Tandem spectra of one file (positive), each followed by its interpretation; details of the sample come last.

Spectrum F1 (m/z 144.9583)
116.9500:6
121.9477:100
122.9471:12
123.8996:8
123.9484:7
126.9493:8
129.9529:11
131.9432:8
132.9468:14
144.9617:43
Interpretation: Reads as inorganic or metal-containing ion. It comes off at 7.6 min.

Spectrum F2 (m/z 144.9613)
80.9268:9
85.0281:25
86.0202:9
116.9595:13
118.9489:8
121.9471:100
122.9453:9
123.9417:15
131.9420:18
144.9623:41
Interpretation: Reads as inorganic or metal-containing ion. It comes off at 7.9 min.

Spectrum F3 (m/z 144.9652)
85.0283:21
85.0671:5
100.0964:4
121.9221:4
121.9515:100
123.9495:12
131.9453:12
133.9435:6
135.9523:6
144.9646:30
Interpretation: Reads as inorganic or metal-containing ion. It comes off at 8.3 min.

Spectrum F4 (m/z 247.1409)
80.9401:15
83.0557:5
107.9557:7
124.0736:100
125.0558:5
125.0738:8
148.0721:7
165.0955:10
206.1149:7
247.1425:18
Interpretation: Best ion formula, uncertain: C12H20N2NaO2+. This ion alone may not settle the call. It comes off at 8.5 min.

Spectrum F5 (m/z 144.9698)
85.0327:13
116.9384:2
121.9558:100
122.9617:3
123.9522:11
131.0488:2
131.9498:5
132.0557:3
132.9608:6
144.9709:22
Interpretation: Reads as inorganic or metal-containing ion. It comes off at 8.8 min.

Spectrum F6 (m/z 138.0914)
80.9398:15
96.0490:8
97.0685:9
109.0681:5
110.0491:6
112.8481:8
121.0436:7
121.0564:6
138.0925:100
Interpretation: The ion is C8H12NO+. A better scan would help confirm this. It comes off at 8.9 min.

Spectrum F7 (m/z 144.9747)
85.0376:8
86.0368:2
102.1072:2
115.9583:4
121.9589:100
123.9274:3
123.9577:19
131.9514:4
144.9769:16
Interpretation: Reads as inorganic or metal-containing ion. It comes off at 9.4 min.

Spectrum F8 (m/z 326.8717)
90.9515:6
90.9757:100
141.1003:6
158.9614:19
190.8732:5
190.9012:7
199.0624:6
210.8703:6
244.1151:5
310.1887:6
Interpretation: Reads as inorganic or metal-containing ion. A better scan would help confirm this. It comes off at 9.8 min.

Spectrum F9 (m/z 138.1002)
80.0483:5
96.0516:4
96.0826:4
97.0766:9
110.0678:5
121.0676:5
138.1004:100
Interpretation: Losses from the precursor: C2H4 to 110.0678. C5H13N3Na+; most likely C5H13N3 as [M+Na]+. No structure assigned. A better scan would help confirm this. It comes off at 9.9 min.

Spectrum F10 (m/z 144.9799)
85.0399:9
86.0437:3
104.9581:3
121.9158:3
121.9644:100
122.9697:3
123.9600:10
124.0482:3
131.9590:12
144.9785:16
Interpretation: Reads as inorganic or metal-containing ion. It comes off at 9.9 min.

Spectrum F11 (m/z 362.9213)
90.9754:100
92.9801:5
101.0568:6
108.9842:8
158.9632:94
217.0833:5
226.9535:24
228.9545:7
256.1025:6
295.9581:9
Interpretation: Reads as inorganic or metal-containing ion. It comes off at 10.0 min.

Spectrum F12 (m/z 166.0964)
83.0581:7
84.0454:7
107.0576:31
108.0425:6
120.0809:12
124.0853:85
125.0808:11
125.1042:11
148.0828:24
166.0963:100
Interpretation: Losses from the precursor: C2H2O to 124.0853. The ion is C8H12N3O+. A better scan would help confirm this. It comes off at 10.0 min.

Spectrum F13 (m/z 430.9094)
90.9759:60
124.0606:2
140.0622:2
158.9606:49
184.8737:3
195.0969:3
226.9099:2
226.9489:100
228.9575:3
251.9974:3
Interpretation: Reads as inorganic or metal-containing ion. It comes off at 10.0 min.

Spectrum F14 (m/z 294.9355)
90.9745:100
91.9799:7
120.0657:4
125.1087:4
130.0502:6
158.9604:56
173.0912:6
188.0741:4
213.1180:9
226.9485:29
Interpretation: Reads as inorganic or metal-containing ion. It comes off at 10.0 min.

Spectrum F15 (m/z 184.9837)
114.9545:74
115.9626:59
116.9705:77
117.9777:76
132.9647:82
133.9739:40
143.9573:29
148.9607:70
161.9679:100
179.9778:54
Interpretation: Reads as inorganic or metal-containing ion. It comes off at 10.0 min.

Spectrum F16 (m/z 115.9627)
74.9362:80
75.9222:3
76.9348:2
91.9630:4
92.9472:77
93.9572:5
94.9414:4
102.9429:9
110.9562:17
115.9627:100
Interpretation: Reads as inorganic or metal-containing ion. A better scan would help confirm this. It comes off at 10.0 min.

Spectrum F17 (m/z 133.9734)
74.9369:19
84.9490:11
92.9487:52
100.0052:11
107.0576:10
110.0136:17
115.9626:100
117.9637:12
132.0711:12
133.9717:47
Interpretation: Reads as inorganic or metal-containing ion. It comes off at 10.0 min.

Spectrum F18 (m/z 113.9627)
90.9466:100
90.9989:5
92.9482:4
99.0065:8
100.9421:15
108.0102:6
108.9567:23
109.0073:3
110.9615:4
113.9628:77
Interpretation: Reads as inorganic or metal-containing ion. It comes off at 10.1 min.

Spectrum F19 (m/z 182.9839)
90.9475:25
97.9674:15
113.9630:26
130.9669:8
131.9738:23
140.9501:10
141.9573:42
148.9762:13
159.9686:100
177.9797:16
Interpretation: Reads as inorganic or metal-containing ion. It comes off at 10.1 min.

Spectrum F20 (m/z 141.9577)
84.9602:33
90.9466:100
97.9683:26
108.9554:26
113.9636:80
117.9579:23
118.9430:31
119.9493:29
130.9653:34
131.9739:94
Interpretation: Reads as inorganic or metal-containing ion. It comes off at 10.1 min.

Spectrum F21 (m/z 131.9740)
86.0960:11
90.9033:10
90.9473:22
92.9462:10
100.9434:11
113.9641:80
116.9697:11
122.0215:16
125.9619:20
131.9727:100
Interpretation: Probably not a sample metabolite as such: iron adduct ion, FeC2H6NO2+. A better scan would help confirm this. It comes off at 10.2 min.

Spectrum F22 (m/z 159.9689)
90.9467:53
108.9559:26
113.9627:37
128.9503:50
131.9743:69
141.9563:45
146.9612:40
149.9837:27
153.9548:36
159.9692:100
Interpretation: Reads as inorganic or metal-containing ion. It comes off at 10.2 min.

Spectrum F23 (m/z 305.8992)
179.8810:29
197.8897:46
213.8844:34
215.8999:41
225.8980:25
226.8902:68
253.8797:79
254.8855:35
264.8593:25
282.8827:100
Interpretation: Reads as inorganic or metal-containing ion. A better scan would help confirm this. It comes off at 10.2 min.

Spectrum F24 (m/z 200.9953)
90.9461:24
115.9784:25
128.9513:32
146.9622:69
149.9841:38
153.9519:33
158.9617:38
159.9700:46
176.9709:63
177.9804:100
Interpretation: Reads as inorganic or metal-containing ion. It comes off at 10.3 min.

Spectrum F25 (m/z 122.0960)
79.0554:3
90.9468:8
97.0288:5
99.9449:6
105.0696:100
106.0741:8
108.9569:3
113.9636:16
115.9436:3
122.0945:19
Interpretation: Losses from the precursor: NH3 to 105.0696. The ion is C8H12N+. A better scan would help confirm this. It comes off at 10.3 min.

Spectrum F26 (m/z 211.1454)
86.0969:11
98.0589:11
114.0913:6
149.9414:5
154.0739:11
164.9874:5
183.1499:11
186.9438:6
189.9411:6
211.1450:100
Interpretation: Losses from the precursor: CO to 183.1499. Tentatively Cyclo(proline-leucine), CC(C)CC1NC(=O)C2CCCN2C1=O or a related isomer (C11H18N2O2, [M+H]+). It comes off at 10.4 min.

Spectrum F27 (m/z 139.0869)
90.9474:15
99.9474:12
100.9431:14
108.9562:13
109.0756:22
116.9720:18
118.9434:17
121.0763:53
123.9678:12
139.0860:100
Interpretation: Losses from the precursor: H2O to 121.0763, CH2O to 109.0756. Best ion formula, uncertain: C7H11N2O+. It comes off at 10.4 min.

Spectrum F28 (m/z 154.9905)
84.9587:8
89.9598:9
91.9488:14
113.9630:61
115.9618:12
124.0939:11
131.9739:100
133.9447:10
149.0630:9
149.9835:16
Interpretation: Reads as inorganic or metal-containing ion. A better scan would help confirm this. It comes off at 10.4 min.

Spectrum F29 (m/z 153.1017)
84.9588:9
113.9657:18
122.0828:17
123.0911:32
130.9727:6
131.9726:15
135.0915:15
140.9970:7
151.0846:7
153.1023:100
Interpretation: Losses from the precursor: H2O to 135.0915, CH2O to 123.0911. Best ion formula, uncertain: C8H13N2O+. It comes off at 10.6 min.

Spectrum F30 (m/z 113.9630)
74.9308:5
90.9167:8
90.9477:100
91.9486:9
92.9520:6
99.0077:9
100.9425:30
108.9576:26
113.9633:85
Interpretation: Probably not a sample metabolite as such: iron adduct ion, FeC2H4NO+. A better scan would help confirm this. It comes off at 10.6 min.

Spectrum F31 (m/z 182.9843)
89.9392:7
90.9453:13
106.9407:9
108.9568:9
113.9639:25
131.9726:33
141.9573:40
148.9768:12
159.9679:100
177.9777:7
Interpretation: Reads as inorganic or metal-containing ion. It comes off at 10.7 min.

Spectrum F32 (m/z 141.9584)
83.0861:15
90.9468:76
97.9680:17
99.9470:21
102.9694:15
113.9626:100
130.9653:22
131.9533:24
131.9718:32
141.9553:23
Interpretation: Reads as inorganic or metal-containing ion. A better scan would help confirm this. It comes off at 10.8 min.

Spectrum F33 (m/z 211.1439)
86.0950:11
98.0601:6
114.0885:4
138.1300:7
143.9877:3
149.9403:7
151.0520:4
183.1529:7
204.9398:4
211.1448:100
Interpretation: Tentatively Cyclo(proline-leucine), CC(C)CC1NC(=O)C2CCCN2C1=O or a related isomer (C11H18N2O2, [M+H]+). It comes off at 10.9 min.

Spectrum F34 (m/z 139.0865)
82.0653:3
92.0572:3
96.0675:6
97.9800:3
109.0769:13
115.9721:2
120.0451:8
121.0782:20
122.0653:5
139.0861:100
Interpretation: The ion is C7H11N2O+. A better scan would help confirm this. It comes off at 11.0 min.

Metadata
Organism listed for the study: Escherichia coli
MS platform: maXis 4G
Sample: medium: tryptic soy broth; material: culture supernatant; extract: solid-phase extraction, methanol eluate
Project: AMG Bloom Attack
